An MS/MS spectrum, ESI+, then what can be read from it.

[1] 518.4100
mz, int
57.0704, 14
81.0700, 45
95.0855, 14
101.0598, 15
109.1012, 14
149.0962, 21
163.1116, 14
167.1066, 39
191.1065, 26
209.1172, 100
By mass alone: 109.1012 C8H13+, 95.0855 C7H11+, 81.0700 C6H9+, 57.0704 C4H9+. Observed at 5.0 min.

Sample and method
Organism: Homo sapiens
Acquired on: Q Exactive
Study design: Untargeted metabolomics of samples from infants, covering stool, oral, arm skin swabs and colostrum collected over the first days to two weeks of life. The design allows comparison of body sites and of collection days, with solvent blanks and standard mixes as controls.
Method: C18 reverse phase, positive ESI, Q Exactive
Extract: ethanol-water (9:1)
Material: arm skin swab
Time: day 3
